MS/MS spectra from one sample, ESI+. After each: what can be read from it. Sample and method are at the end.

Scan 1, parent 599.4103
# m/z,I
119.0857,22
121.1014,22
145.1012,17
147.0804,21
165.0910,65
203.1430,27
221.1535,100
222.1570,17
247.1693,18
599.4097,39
Ion formula probably C40H55O4+. (p = 0.81). tR 5.3 min.
Peak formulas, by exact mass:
119.0857 C9H11+
121.1014 C9H13+
145.1012 C11H13+
147.0804 C10H11O+
165.0910 C10H13O2+
203.1430 C14H19O+
221.1535 C14H21O2+
247.1693 C16H23O2+
599.4097 precursor

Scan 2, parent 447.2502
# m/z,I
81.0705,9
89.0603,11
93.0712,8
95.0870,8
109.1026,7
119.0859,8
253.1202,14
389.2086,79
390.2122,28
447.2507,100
Ion formula probably C27H36NaO4+. (p = 0.68). tR 5.3 min.
Peak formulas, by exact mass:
81.0705 C6H9+
119.0859 C9H11+
253.1202 C15H18NaO2+
389.2086 C24H30NaO3+ (loss of C3H6O)
447.2507 precursor

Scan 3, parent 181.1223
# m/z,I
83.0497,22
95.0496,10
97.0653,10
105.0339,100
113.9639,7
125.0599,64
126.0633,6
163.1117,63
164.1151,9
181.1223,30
Likely formula C11H16O2 ([M+H]+, ion C11H17O2+). (p = 0.94). tR 5.3 min.
Peak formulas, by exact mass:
83.0497 C5H7O+ (loss of C6H10O)
95.0496 C6H7O+ (loss of C5H10O)
97.0653 C6H9O+ (loss of C5H8O)
125.0599 C7H9O2+ (loss of C4H8)
163.1117 C11H15O+ (loss of H2O)
181.1223 precursor

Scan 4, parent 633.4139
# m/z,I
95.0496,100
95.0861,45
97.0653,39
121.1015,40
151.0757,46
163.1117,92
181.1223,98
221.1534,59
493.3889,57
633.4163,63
Ion formula probably C40H57O6+. (p = 0.64). tR 5.3 min.
Peak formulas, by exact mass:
95.0496 C6H7O+
95.0861 C7H11+
97.0653 C6H9O+
121.1015 C9H13+
151.0757 C9H11O2+
163.1117 C11H15O+
181.1223 C11H17O2+
221.1534 C14H21O2+
633.4163 precursor

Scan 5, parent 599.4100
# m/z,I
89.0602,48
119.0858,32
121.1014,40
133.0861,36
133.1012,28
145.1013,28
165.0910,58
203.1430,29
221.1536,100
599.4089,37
Ion formula probably C40H55O4+. (p = 0.72). tR 5.4 min.
Peak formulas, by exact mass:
119.0858 C9H11+
121.1014 C9H13+
133.1012 C10H13+
145.1013 C11H13+
165.0910 C10H13O2+
203.1430 C14H19O+
221.1536 C14H21O2+
599.4089 precursor

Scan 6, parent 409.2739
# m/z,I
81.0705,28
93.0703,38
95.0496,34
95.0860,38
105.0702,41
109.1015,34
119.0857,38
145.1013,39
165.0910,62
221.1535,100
Likely formula C27H36O3 ([M+H]+, ion C27H37O3+). Likely class: Prenol lipids. (p = 0.81). tR 5.5 min.
Possible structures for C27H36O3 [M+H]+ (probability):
Apo-10'-violaxanthal, CC(C=CC=O)=CC=CC=C(C)C=CC=C(C)C=CC12OC1(C)CC(O)CC2(C)C, p=0.23
CC(C=CC=O)=CC=CC=C(C)C=CC=C(C)C1C=C2C(C)(C)CC(O)CC2(C)O1 (in silico), p=0.05
CC(=O)CCCC(C)(C)C(=O)C=CC(C)=CC=CC(C)=CC=CC=C(C)C=CC=O, p=0.03
not listed, p=0.69
Peak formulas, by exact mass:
81.0705 C6H9+
93.0703 C7H9+
95.0496 C6H7O+
95.0860 C7H11+
105.0702 C8H9+
109.1015 C8H13+
119.0857 C9H11+
145.1013 C11H13+
165.0910 C10H13O2+
221.1535 C14H21O2+

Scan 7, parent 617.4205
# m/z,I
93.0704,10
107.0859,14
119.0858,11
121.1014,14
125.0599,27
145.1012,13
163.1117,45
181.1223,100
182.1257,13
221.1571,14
Ion formula probably C40H57O5+. (p = 0.56). tR 5.6 min.
Peak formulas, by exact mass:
93.0704 C7H9+
107.0859 C8H11+
119.0858 C9H11+
121.1014 C9H13+
125.0599 C7H9O2+
145.1012 C11H13+
163.1117 C11H15O+
181.1223 C11H17O2+

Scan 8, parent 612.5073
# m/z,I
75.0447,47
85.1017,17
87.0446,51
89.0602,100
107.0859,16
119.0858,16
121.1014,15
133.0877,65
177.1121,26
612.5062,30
Likely formula C32H66O9 ([M+NH4]+, ion C32H70NO9+). This scan alone may not settle the call. (p = 0.77). tR 5.8 min.
Possible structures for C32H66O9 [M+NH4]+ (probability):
CCCCCCCCCCCCCCCCOCCOCCOCCOCCOCCOCCOCCOCCO, p=0.38
not listed, p=0.62
Peak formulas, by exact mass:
75.0447 C3H7O2+
85.1017 C6H13+
87.0446 C4H7O2+
107.0859 C8H11+
119.0858 C9H11+
121.1014 C9H13+
612.5062 precursor

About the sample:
Organism: Zea mays
Mass spectrometer: Q-Exactive
Method: Q-Exactive LC-MS/MS
Health: infected
Dataset: 3D-Maize I
